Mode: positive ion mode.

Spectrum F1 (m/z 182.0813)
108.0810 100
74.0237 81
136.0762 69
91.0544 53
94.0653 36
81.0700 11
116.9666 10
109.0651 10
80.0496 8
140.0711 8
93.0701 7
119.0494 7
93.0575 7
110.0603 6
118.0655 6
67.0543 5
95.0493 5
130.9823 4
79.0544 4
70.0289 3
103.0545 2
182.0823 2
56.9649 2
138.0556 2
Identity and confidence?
Ion C9H12NO3+, likely [M+H]+ of C9H11NO3; structure open. RT 54 s.
Annotated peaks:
- 67.0543 C5H7+
- 74.0237 C2H4NO2+
- 80.0496 C5H6N+
- 81.0700 C6H9+
- 91.0544 C7H7+ (loss of C2H5NO3)
- 93.0701 C7H9+ (loss of C2H3NO3)
- 94.0653 C6H8N+ (loss of C3H4O3)
- 95.0493 C6H7O+ (loss of C3H5NO2)
- 108.0810 C7H10N+ (loss of C2H2O3)
- 109.0651 C7H9O+ (loss of C2H3NO2)
- 110.0603 C6H8NO+ (loss of C3H4O2)
- 118.0655 C8H8N+ (loss of CH2O2 + H2O)
- 119.0494 C8H7O+ (loss of CH5NO2)
- 136.0762 C8H10NO+ (loss of CH2O2)
- 140.0711 C7H10NO2+ (loss of C2H2O)
- 182.0823 C9H12NO3+ (precursor)

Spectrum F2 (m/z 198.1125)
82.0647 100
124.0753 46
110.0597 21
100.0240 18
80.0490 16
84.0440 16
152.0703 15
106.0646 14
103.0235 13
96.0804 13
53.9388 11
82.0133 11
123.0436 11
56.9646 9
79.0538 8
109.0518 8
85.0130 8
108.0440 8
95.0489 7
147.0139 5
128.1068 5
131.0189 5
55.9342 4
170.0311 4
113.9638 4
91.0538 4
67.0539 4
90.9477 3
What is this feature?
Ion C10H16NO3+, likely [M+H]+ of C10H15NO3; structure open. RT 54 s.
Annotated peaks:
- 79.0538 C6H7+
- 80.0490 C5H6N+
- 82.0647 C5H8N+
- 84.0440 C4H6NO+
- 95.0489 C6H7O+
- 96.0804 C6H10N+
- 106.0646 C7H8N+ (loss of C3H8O3)
- 108.0440 C6H6NO+ (loss of C4H10O2)
- 110.0597 C6H8NO+ (loss of C4H8O2)
- 123.0436 C7H7O2+ (loss of C3H9NO)
- 124.0753 C7H10NO+ (loss of C3H6O2)
- 128.1068 C7H14NO+ (loss of C3H2O2)
- 152.0703 C8H10NO2+ (loss of C2H6O)

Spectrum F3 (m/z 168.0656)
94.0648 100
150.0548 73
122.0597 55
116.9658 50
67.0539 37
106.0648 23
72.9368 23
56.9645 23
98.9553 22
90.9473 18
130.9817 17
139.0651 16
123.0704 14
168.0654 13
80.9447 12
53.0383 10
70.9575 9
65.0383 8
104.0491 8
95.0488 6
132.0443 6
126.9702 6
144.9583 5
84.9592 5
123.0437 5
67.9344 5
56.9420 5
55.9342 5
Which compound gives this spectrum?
Ion C8H10NO3+, likely [M+H]+ of C8H9NO3; structure open. RT 55 s.
Annotated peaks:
- 53.0383 C4H5+
- 65.0383 C5H5+
- 67.0539 C5H7+
- 94.0648 C6H8N+ (loss of C2H2O3)
- 95.0488 C6H7O+ (loss of C2H3NO2)
- 104.0491 C7H6N+ (loss of CH2O2 + H2O)
- 106.0648 C7H8N+ (loss of CH2O3)
- 122.0597 C7H8NO+ (loss of CH2O2)
- 123.0437 C7H7O2+ (loss of CH3NO)
- 132.0443 C8H6NO+ (loss of 2 H2O)
- 150.0548 C8H8NO2+ (loss of H2O)
- 168.0654 C8H10NO3+ (precursor)
Possible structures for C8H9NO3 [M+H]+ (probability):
- Pyridoxal, Cc1ncc(CO)c(C=O)c1O: 0.26
- Isopyridoxal, Cc1ncc(C=O)c(CO)c1O: 0.08
- not listed: 0.66

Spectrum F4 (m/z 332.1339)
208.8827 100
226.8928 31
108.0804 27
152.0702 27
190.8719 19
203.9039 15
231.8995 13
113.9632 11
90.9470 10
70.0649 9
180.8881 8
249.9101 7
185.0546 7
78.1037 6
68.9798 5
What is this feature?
The ion is C14H22NO8+. A better scan would help confirm this. Much of the strong signal is not assigned to this ion. RT 58 s.

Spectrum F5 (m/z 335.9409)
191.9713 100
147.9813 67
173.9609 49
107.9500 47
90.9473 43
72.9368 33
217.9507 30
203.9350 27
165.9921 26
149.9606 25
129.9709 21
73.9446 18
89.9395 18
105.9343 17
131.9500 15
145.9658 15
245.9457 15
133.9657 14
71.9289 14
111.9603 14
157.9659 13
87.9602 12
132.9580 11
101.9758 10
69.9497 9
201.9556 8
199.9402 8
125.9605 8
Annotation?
Likely inorganic or metal-containing ion. RT 60 s.

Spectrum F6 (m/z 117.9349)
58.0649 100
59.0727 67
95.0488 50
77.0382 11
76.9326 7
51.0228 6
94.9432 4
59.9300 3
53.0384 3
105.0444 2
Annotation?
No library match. No confident formula. RT 70 s.

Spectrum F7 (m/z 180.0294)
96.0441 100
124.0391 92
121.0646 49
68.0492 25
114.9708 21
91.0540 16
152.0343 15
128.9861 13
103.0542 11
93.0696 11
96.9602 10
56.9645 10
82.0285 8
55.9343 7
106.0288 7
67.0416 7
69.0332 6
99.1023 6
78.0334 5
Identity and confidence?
Ion C8H6NO4+, likely [M+H]+ of C8H5NO4; structure open. RT 70 s.
Annotated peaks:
- 78.0334 C5H4N+
- 82.0285 C4H4NO+ (loss of C4H2O3)
- 96.0441 C5H6NO+ (loss of C3O3)
- 106.0288 C6H4NO+ (loss of C2H2O3)
- 124.0391 C6H6NO2+ (loss of C2O2)
- 152.0343 C7H6NO3+ (loss of CO)

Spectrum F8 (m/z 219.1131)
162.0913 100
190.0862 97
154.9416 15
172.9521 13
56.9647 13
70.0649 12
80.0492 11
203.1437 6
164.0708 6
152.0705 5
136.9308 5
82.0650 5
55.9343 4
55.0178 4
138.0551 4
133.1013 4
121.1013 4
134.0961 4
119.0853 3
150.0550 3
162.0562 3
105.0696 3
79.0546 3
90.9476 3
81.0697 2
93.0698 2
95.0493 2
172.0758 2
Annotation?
Ion C12H15N2O2+, likely [M+H]+ of C12H14N2O2; structure open. RT 75 s.
Annotated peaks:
- 70.0649 C4H8N+
- 80.0492 C5H6N+
- 82.0650 C5H8N+
- 152.0705 C8H10NO2+ (loss of C4H5N)
- 162.0913 C10H12NO+ (loss of C2H3NO)
- 164.0708 C9H10NO2+ (loss of C3H5N)
- 190.0862 C11H12NO2+ (loss of CH3N)

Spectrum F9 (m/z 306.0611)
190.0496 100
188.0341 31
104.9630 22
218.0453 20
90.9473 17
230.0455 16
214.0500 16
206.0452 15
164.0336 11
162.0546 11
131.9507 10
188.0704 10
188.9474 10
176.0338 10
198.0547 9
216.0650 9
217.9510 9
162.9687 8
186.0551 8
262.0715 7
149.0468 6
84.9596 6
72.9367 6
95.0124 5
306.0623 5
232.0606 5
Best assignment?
Tentative composition C14H12NO7+. RT 75 s.
Annotated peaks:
- 95.0124 C5H3O2+
- 162.0546 C9H8NO2+
- 164.0336 C8H6NO3+
- 176.0338 C9H6NO3+
- 186.0551 C11H8NO2+
- 188.0341 C10H6NO3+
- 188.0704 C11H10NO2+
- 190.0496 C10H8NO3+
- 198.0547 C12H8NO2+
- 206.0452 C10H8NO4+
- 214.0500 C12H8NO3+ (loss of C2H4O4)
- 216.0650 C12H10NO3+ (loss of C2H2O4)
- 232.0606 C12H10NO4+ (loss of C2H2O3)
- 306.0623 C14H12NO7+ (precursor)

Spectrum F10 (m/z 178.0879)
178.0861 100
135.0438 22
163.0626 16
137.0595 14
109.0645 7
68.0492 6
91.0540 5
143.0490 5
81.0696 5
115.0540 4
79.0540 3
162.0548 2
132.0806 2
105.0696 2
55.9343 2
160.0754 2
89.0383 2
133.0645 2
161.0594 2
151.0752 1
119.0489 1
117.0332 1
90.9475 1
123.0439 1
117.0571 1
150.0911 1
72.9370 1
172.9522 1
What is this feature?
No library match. No confident formula. Low-mass fragments fit 151.0752 C9H11O2+, 137.0595 C8H9O2+, 132.0806 C9H10N+, 115.0540 C9H7+, 109.0645 C7H9O+, 105.0696 C8H9+, 91.0540 C7H7+, 89.0383 C7H5+, 81.0696 C6H9+, 79.0540 C6H7+, 68.0492 C4H6N+. RT 81 s.

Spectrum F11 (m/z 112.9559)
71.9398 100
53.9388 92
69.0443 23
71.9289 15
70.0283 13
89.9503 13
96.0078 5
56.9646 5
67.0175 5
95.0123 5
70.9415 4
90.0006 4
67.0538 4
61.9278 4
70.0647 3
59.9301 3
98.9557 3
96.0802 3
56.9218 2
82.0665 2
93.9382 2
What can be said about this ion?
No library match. No confident formula. RT 83 s.

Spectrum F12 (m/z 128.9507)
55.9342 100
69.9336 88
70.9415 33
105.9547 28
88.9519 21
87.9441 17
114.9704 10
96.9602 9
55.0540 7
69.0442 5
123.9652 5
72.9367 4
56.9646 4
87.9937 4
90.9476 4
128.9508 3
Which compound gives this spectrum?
Likely inorganic or metal-containing ion. RT 104 s.

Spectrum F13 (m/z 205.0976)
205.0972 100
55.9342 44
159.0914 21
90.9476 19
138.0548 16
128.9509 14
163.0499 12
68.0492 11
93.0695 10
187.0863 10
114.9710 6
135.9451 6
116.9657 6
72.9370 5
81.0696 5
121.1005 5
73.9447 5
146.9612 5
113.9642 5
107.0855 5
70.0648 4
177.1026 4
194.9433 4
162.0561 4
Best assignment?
Tentative composition C11H13N2O2+. RT 110 s.

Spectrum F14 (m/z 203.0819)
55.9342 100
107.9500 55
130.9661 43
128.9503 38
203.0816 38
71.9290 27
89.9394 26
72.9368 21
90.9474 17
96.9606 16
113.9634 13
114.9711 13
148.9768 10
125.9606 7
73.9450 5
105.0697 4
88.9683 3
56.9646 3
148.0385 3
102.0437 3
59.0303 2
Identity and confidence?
Tentative composition C11H11N2O2+. Much of the strong signal is not assigned to this ion. RT 110 s.

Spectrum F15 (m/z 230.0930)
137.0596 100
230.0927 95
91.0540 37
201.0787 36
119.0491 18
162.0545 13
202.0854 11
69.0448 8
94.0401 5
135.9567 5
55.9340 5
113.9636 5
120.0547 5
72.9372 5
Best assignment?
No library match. No confident formula. Low-mass fragments fit 137.0596 C8H9O2+, 91.0540 C7H7+, 69.0448 C3H5N2+. RT 121 s.

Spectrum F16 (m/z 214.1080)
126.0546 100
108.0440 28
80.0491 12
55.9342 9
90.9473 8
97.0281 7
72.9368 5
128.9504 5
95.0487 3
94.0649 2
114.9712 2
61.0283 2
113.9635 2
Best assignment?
Ion C10H16NO4+, likely [M+H]+ of C10H15NO4; structure open. RT 121 s.
Annotated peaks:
- 80.0491 C5H6N+
- 97.0281 C5H5O2+
- 108.0440 C6H6NO+
- 126.0546 C6H8NO2+ (loss of C4H8O2)

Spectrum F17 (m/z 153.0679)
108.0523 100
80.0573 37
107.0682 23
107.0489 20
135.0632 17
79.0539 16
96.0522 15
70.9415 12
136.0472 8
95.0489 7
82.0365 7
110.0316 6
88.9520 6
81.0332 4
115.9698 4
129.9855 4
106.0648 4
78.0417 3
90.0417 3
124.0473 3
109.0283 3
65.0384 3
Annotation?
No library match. No confident formula. Low-mass fragments fit 79.0539 C6H7+. RT 126 s.

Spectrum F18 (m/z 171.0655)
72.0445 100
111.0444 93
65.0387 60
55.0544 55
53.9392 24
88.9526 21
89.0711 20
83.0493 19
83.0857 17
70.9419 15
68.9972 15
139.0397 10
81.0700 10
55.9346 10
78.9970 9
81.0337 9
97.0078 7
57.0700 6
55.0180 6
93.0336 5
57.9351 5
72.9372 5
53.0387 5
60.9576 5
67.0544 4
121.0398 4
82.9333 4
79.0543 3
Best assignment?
Ion C8H11O4+, likely [M+H]+ of C8H10O4; structure open. RT 129 s.
Annotated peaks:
- 53.0387 C4H5+
- 55.0180 C3H3O+
- 55.0544 C4H7+
- 57.0700 C4H9+
- 65.0387 C5H5+
- 67.0544 C5H7+
- 68.9972 C3HO2+
- 81.0337 C5H5O+ (loss of C3H6O3)
- 81.0700 C6H9+ (loss of C2H2O4)
- 83.0493 C5H7O+ (loss of C3H4O3)
- 83.0857 C6H11+ (loss of C2O4)
- 93.0336 C6H5O+ (loss of C2H6O3)
- 111.0444 C6H7O2+ (loss of C2H4O2)

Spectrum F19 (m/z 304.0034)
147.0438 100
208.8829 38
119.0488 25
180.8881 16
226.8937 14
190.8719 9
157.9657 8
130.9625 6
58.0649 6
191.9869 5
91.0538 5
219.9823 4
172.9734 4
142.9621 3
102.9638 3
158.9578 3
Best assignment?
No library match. No confident formula. Low-mass fragments fit 91.0538 C7H7+, 58.0649 C3H8N+. RT 129 s.

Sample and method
Organism: Piper fimbriulatum
Method: Orbitrap ID-X, LC-MS/MS
Data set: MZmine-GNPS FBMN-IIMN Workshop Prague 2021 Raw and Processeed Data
